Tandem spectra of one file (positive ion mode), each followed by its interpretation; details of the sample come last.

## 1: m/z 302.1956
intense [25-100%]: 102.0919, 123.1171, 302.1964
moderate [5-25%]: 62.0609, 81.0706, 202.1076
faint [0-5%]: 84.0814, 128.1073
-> Tentatively CC1(C)CC(OC(=O)CCC(=O)O)CC(C)(C)N1CCO or a related isomer (C15H27NO5, [M+H]+). (p = 0.51).
Annotated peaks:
- 302.1964 C15H28NO5+ precursor
- 202.1076 C9H16NO4+ (C6H12O lost)
- 123.1171 C9H15+ (C6H13NO5 lost)
- 102.0919 C5H12NO+
- 81.0706 C6H9+
- 62.0609 C2H8NO+
Candidates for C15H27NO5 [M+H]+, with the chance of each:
- CC1(C)CC(O)CC(C)(C)N1CCOC(=O)CCC(=O)O, p=0.30
- CC1(C)CC(OC(=O)CCC(=O)O)CC(C)(C)N1CCO, p=0.30
- not listed, p=0.40

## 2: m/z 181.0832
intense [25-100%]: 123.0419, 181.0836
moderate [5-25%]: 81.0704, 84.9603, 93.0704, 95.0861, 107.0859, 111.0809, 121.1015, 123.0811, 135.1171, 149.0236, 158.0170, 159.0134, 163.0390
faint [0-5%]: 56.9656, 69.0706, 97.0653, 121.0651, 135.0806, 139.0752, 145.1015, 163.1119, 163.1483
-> Best ion formula, uncertain: C8H14NaO3+. (p = 0.87).
Annotated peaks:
- 181.0836 C8H14NaO3+ precursor
- 139.0752 C8H11O2+ (H3NaO lost)
- 123.0811 C8H11O+ (H3NaO2 lost)
- 123.0419 C5H8NaO2+ (C3H6O lost)
- 111.0809 C7H11O+ (CH3NaO2 lost)
- 107.0859 C8H11+ (H3NaO3 lost)
- 95.0861 C7H11+ (CH3NaO3 lost)
- 93.0704 C7H9+ (CH5NaO3 lost)
- 81.0704 C6H9+ (C2H5NaO3 lost)
Candidates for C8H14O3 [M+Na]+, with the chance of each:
- 1-hydroxypropyl 2-methylbut-2-enoate, CC=C(C)C(=O)OC(O)CC, p=0.27
- 4-hydroxy-4-methylheptane-2,6-dione, CC(=O)CC(C)(O)CC(C)=O, p=0.09
- 1-hydroxypropyl 3-methylbut-2-enoate, CCC(O)OC(=O)C=C(C)C, p=0.07
- 6-hydroxy-6-methylheptane-2,4-dione, CC(=O)CC(=O)CC(C)(C)O, p=0.06
- not listed, p=0.51

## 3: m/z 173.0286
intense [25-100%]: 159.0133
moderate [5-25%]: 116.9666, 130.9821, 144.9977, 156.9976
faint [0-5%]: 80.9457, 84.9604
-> Likely magnesium adduct ion: MgC4H6N4ONa+. (p = 0.83).

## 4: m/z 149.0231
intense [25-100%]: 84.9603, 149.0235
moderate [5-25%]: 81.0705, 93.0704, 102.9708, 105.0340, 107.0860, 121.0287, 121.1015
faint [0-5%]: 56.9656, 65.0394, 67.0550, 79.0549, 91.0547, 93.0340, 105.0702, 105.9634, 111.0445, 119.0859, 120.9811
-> Best ion formula, uncertain: C8H5O3+. The call may need more than this one scan.

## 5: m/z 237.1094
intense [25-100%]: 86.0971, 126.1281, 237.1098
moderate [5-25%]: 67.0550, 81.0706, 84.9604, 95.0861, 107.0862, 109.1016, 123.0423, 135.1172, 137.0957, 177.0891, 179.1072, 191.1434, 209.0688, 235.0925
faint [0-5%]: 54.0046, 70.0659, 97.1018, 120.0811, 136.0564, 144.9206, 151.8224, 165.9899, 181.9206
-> Neutral losses: C2H4O2 to 177.0891. Small ions: 135.1172 C10H15+, 120.0811 C8H10N+, 109.1016 C8H13+, 107.0862 C8H11+, 97.1018 C7H13+, 95.0861 C7H11+, 81.0706 C6H9+. No confident formula. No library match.

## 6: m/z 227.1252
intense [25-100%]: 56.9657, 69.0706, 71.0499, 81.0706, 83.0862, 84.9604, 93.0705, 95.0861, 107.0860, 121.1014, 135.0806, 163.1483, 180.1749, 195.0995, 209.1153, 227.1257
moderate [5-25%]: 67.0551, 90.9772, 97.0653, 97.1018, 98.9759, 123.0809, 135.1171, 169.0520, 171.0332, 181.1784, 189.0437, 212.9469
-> Best ion formula, uncertain: C10H20NaO4+. The call may need more than this one scan. (p = 0.67).
Annotated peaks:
- 227.1257 C10H20NaO4+ precursor
- 209.1153 C10H18NaO3+ (H2O lost)
- 195.0995 C9H16NaO3+ (CH4O lost)
- 135.1171 C10H15+ (H5NaO4 lost)
- 135.0806 C9H11O+ (CH9NaO3 lost)
- 123.0809 C8H11O+ (C2H9NaO3 lost)
- 121.1014 C9H13+ (CH7NaO4 lost)
- 107.0860 C8H11+ (C2H9NaO4 lost)
- 97.1018 C7H13+ (C3H7NaO4 lost)
- 97.0653 C6H9O+ (C4H11NaO3 lost)
- 95.0861 C7H11+ (C3H9NaO4 lost)
- 93.0705 C7H9+ (C3H11NaO4 lost)
- 83.0862 C6H11+ (C4H9NaO4 lost)
- 81.0706 C6H9+ (C4H11NaO4 lost)
- 71.0499 C4H7O+ (C6H13NaO3 lost)
- 69.0706 C5H9+ (C5H11NaO4 lost)
- 67.0551 C5H7+ (C5H13NaO4 lost)

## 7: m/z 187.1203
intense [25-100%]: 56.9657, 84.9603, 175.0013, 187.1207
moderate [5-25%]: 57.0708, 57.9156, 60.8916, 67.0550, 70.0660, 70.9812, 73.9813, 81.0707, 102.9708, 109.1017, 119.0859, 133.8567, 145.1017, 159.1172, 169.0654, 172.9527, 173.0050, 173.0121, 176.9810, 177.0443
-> Small ions: 119.0859 C9H11+, 109.1017 C8H13+. No confident formula. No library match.

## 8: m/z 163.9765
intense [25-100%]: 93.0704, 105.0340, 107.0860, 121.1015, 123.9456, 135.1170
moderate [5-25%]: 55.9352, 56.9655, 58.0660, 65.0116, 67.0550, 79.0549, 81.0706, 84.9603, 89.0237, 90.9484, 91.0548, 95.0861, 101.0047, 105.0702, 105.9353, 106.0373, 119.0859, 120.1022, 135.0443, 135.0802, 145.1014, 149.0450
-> No confident formula. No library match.

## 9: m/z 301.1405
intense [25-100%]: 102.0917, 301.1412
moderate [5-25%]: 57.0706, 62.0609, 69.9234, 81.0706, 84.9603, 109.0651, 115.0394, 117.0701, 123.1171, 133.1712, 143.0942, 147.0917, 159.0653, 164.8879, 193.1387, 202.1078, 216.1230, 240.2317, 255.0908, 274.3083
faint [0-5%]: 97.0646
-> Small ions: 147.0917 C9H11N2+, 123.1171 C9H15+, 117.0701 C9H9+, 115.0394 C5H7O3+, 109.0651 C7H9O+, 102.0917 C5H12NO+, 81.0706 C6H9+. No confident formula. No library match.

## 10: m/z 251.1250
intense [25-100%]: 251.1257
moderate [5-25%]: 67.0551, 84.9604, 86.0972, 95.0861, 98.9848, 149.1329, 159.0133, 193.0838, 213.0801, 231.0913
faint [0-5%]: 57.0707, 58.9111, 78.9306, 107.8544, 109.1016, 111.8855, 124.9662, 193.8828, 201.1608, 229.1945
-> Small ions: 149.1329 C11H17+, 109.1016 C8H13+, 95.0861 C7H11+, 86.0972 C5H12N+. No confident formula. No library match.

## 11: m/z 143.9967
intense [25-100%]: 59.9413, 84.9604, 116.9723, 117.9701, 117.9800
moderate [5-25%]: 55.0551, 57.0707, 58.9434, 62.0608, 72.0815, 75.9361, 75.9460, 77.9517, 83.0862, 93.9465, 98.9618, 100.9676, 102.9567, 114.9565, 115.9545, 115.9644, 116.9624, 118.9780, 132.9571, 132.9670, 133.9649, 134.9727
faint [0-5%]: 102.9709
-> Reads as inorganic or metal-containing ion. (p = 0.80).

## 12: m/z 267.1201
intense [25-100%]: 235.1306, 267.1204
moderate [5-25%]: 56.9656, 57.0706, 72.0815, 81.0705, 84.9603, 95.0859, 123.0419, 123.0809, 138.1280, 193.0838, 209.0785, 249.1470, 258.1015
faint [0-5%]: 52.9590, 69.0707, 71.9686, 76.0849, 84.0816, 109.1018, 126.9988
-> Small ions: 123.0809 C8H11O+, 109.1018 C8H13+, 95.0859 C7H11+, 81.0705 C6H9+, 72.0815 C4H10N+. No confident formula. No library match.

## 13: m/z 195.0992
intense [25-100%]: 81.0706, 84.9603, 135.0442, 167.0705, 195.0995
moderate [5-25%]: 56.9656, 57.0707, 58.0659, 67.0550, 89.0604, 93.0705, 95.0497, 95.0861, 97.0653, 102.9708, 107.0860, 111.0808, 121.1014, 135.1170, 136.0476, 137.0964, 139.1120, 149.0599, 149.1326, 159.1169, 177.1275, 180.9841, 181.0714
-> Best ion formula, uncertain: C9H16NaO3+. The call may need more than this one scan.

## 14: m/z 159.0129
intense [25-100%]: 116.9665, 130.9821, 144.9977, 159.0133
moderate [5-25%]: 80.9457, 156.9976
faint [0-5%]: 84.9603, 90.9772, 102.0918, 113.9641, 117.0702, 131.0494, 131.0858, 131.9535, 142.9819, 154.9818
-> Reads as inorganic or metal-containing ion. (p = 0.80).

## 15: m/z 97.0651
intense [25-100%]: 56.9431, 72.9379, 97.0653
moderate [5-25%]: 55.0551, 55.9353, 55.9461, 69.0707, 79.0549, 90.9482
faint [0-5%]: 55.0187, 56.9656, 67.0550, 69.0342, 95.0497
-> Neutral losses: H2O to 79.0549, CO to 69.0707, C2H2O to 55.0551. Small ions: 79.0549 C6H7+. No confident formula. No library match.

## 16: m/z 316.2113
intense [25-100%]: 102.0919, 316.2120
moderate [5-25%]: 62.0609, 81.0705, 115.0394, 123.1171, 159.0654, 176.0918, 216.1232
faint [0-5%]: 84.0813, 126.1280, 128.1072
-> Tentatively COC(=O)CCC(=O)OCCN1C(C)(C)CC(O)CC1(C)C or a related isomer (C16H29NO5, [M+H]+). (p = 0.52).
Annotated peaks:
- 316.2120 C16H30NO5+ precursor
- 216.1232 C10H18NO4+ (C6H12O lost)
- 176.0918 C7H14NO4+ (C9H16O lost)
- 159.0654 C7H11O4+ (C9H19NO lost)
- 128.1072 C7H14NO+ (C9H16O4 lost)
- 123.1171 C9H15+ (C7H15NO5 lost)
- 115.0394 C5H7O3+
- 102.0919 C5H12NO+
- 84.0813 C5H10N+
- 81.0705 C6H9+
- 62.0609 C2H8NO+
Candidates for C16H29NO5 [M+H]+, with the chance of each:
- COC(=O)CCC(=O)OCCN1C(C)(C)CC(O)CC1(C)C, p=0.32
- C=C(CC(=O)OC)OOCCN1C(C)(C)CC(O)CC1(C)C, p=0.06
- COC(=O)CCC(=O)OCCN1C(C)(C)CCC(O)C1(C)C, p=0.05
- COC(=O)CCC(=O)OC1CC(C)(C)N(CCO)C(C)(C)C1 (in silico), p=0.03
- not listed, p=0.54

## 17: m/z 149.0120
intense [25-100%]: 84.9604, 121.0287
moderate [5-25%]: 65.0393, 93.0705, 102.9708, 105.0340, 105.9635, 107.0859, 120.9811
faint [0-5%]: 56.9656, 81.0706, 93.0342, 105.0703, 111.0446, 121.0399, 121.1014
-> Neutral losses: C2H6O to 102.9708. No confident formula. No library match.

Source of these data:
Mass spectrometer: Q Exactive
Preparation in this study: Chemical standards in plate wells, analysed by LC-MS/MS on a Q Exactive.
Run type: standard
Method: Q Exactive, re-run after instrument repair
Material: chemical standards (plate 2)
Study: MSMS-Chooser - GNPS00002 CORRECT
Keywords: GNPS, MSMS-Chooser, Chemical Standards
